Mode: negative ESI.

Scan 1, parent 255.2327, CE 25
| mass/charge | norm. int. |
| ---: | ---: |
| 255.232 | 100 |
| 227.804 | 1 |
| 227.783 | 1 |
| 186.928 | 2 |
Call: Reads as inorganic or metal-containing ion. A better scan would help confirm this. RT 5.0 min.

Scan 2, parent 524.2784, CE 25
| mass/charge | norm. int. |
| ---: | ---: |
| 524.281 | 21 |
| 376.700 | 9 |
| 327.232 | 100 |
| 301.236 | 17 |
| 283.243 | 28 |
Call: Tentatively the lipid LPE 22:6 (C27H44NO7P, [M-H]-). RT 5.2 min.
Fragment ions: 524.281: precursor; 327.232: C22H31O2-; 283.243: C21H31-

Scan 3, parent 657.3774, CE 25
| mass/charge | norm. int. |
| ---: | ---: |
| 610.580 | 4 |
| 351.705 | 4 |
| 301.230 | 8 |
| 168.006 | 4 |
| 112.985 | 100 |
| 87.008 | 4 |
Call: Tentative composition C31H58N2NaO9S-. This ion alone may not settle the call. RT 5.2 min.
Fragment ions: 112.985: C2H2NaO4-

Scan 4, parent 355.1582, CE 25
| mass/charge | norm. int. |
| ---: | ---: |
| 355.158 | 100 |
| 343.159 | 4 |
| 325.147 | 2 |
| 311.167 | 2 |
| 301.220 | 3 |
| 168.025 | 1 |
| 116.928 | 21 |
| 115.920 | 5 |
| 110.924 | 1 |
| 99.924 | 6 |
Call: Probably not a sample metabolite as such: iron adduct ion, FeC17H31O4-. RT 5.2 min.

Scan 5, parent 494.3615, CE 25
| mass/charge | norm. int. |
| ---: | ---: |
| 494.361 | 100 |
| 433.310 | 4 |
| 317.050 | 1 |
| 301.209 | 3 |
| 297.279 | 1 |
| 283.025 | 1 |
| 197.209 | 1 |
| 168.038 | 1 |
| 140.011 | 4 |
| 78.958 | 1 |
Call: Tentative composition C25H53NO6P-. A better scan would help confirm this. RT 5.1 min.
Fragment ions: 494.361: precursor; 433.310: C23H46O5P- (loss of C2H7NO); 297.279: C19H37O2-; 140.011: C2H7NO4P-

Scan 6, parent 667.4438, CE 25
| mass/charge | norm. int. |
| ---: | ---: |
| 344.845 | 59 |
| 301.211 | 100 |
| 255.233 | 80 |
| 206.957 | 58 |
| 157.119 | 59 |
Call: Tentative composition C37H63O10-. A better scan would help confirm this. Some main peaks are unassigned, so the spectrum may be mixed. RT 5.4 min.

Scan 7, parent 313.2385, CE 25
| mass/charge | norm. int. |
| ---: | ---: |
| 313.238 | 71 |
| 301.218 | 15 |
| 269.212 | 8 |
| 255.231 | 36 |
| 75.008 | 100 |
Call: Tentative composition C18H33O4-. A better scan would help confirm this. RT 5.3 min.

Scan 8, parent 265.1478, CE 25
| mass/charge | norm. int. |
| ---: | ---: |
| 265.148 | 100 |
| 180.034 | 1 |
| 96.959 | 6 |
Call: The ion is C12H25O4S-. A better scan would help confirm this. RT 5.1 min.

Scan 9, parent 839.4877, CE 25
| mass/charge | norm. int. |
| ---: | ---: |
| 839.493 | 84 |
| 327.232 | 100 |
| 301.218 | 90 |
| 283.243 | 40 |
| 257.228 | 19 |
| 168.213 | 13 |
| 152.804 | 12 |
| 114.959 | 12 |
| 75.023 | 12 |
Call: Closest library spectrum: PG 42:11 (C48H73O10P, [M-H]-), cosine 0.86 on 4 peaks; too weak to name it. RT 5.2 min.

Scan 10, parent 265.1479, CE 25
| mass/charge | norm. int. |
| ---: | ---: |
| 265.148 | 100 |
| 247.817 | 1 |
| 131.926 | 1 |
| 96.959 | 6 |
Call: Tentative composition C12H25O4S-. RT 5.0 min.

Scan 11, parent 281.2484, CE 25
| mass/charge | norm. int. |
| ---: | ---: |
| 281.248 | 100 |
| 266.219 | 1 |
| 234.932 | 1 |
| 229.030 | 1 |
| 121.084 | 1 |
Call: Tentative composition C18H33O2-. A better scan would help confirm this. RT 5.4 min.

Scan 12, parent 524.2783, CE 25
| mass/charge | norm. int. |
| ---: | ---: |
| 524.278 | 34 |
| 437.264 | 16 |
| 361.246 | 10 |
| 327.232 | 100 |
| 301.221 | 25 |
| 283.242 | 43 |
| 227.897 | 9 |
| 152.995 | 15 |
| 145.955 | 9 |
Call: Ion C27H43NO7P-, likely [M-H]- of C27H44NO7P; structure open. Class: Glycerophospholipids. RT 5.4 min.
Fragment ions: 524.278: precursor; 327.232: C22H31O2-; 283.242: C21H31-

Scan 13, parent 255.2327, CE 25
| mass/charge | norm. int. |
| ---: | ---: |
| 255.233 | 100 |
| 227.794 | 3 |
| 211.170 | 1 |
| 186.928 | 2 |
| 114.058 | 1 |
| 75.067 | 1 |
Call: Reads as inorganic or metal-containing ion. A better scan would help confirm this. RT 5.2 min.

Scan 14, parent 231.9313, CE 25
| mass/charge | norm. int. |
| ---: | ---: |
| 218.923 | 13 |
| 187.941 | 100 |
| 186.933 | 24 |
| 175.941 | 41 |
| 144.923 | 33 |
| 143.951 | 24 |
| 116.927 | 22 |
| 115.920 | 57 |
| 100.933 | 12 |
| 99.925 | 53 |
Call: Reads as inorganic or metal-containing ion. RT 5.4 min.

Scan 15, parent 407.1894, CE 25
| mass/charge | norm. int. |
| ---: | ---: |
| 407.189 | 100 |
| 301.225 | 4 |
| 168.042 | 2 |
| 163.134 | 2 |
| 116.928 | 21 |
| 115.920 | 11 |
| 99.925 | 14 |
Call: No annotation. RT 5.0 min.

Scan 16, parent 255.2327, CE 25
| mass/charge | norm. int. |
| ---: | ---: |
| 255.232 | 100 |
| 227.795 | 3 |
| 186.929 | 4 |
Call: Reads as inorganic or metal-containing ion. A better scan would help confirm this. RT 5.4 min.

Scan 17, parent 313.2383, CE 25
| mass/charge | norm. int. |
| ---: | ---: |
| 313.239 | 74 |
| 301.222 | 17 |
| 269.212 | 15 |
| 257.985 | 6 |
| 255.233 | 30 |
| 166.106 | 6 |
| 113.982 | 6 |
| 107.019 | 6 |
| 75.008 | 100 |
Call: Ion C18H33O4-, likely [M-H]- of C18H34O4; structure open. RT 5.1 min.

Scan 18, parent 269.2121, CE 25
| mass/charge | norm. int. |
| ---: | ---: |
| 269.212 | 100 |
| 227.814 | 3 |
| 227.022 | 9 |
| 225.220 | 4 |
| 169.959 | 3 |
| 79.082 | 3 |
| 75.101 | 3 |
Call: Tentative composition C16H29O3-. A better scan would help confirm this. RT 5.4 min.

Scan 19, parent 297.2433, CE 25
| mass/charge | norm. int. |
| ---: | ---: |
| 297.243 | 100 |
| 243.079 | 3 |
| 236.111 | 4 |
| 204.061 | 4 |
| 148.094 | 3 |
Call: Tentative composition C18H33O3-. A better scan would help confirm this. RT 5.3 min.

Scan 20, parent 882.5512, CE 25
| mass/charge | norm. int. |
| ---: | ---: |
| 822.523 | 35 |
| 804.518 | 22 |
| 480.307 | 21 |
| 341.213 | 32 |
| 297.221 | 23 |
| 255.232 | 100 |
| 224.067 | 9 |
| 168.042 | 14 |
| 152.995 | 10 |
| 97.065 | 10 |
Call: Ion C47H81NO12P-, likely [M+HCOO]- of C46H80NO10P; structure open. Class: Glycerophospholipids. RT 5.4 min.
Fragment ions: 804.518: C45H75NO9P- (loss of C2H6O3); 341.213: C18H32NO3P-•; 297.221: C14H34O4P-; 255.232: C16H31O2-; 168.042: C4H11NO4P-; 152.995: C3H6O5P-

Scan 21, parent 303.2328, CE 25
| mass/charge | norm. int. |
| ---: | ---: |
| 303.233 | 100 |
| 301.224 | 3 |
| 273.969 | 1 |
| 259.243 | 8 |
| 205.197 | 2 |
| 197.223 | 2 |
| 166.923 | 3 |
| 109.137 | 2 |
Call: Tentative composition C20H31O2-. A better scan would help confirm this. RT 5.0 min.

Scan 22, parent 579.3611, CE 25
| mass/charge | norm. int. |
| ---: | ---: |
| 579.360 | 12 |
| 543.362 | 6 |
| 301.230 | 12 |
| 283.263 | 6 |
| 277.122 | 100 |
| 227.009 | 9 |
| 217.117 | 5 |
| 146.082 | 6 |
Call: Ion C29H56ClN2O5S-, likely [M+Cl]- of C29H56N2O5S; structure open. RT 5.0 min.
Candidates for C29H56N2O5S [M+Cl]-, with the chance of each: CCCCCCCCCCCCCCCCCC(=O)SCCNC(=O)CCNC(=O)C(O)C(C)(C)CO (in silico) 22%; none of these 78%
Fragment ions: 579.360: precursor; 301.230: C18H34ClO-; 146.082: C6H12NO3-

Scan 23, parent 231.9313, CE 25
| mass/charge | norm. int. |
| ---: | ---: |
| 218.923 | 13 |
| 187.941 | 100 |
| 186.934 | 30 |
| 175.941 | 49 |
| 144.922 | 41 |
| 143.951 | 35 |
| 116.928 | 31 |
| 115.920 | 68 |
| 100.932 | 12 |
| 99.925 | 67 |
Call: Reads as inorganic or metal-containing ion. RT 5.1 min.

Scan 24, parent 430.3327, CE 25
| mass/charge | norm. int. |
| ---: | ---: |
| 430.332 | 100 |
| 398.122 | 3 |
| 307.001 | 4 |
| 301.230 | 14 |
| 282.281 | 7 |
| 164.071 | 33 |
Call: Tentative composition C27H44NO3-. A better scan would help confirm this. RT 5.1 min.
Candidates for C27H45NO3 [M-H]-, with the chance of each: N-Stearoyl phenylalanine, CCCCCCCCCCCCCCCCCC(=O)NC(Cc1ccccc1)C(=O)O 30%; none of these 70%
Fragment ions: 430.332: precursor; 164.071: C9H10NO2-

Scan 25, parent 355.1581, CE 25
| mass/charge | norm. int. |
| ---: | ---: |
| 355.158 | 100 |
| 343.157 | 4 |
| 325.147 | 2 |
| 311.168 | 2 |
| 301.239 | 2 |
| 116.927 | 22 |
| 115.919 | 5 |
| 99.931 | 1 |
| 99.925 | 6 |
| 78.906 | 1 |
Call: Probably not a sample metabolite as such: iron adduct ion, FeC17H31O4-. RT 5.4 min.

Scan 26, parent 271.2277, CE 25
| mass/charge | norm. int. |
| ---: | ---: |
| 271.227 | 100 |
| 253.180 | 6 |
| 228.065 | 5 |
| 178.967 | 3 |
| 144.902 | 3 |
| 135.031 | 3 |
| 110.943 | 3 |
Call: The ion is C16H31O3-. A better scan would help confirm this. RT 5.2 min.

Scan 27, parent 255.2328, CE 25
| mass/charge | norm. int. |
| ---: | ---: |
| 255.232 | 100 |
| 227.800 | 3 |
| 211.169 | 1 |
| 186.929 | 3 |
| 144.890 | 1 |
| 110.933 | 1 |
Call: Tentative composition C16H31O2-. RT 5.3 min.

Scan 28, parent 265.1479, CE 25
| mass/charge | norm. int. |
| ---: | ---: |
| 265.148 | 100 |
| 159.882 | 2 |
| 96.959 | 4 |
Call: Tentative composition C12H25O4S-. A better scan would help confirm this. RT 5.4 min.

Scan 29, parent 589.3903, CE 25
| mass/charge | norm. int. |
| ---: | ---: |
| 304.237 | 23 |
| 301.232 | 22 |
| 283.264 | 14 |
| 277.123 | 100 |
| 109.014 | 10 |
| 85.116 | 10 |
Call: The ion is C30H57N2O7S-. A better scan would help confirm this. RT 5.2 min.
Fragment ions: 301.232: C16H33N2OS-; 283.264: C18H35O2-; 109.014: C2H5O5-

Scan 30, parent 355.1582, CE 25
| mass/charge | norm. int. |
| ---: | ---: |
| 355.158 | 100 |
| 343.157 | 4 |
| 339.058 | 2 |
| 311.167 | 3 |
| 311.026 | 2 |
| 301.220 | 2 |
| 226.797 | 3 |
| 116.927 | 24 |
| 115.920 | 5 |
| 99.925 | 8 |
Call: Probably not a sample metabolite as such: iron adduct ion, FeC17H31O4-. RT 5.1 min.

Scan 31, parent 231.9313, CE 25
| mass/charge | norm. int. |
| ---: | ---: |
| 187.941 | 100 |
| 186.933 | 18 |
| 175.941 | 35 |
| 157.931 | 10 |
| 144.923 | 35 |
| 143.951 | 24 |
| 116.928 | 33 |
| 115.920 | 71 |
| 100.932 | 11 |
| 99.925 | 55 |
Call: Reads as inorganic or metal-containing ion. RT 5.3 min.

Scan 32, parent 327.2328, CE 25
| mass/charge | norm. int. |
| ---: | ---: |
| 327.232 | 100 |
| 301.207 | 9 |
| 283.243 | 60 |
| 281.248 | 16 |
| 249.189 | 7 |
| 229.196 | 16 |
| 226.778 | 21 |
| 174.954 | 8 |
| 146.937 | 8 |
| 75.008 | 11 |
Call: The ion is C22H31O2-. Possibly formed in the source. RT 5.4 min.

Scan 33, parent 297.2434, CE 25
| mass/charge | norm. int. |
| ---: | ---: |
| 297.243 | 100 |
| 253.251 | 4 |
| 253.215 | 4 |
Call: Tentative composition C18H33O3-. A better scan would help confirm this. RT 5.2 min.

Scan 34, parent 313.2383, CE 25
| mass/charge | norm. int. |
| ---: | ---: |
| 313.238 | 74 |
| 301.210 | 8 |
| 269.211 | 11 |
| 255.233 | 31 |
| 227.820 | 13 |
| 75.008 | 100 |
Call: Ion C18H33O4-, likely [M-H]- of C18H34O4; structure open. RT 5.4 min.

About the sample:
Instrument: Thermo Q Exactive Plus Orbitrap
Study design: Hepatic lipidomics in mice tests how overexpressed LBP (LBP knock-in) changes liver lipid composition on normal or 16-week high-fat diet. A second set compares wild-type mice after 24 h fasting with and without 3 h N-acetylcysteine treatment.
Run type: pooled QC
Method: negative mode, reversed phase C18
Sample: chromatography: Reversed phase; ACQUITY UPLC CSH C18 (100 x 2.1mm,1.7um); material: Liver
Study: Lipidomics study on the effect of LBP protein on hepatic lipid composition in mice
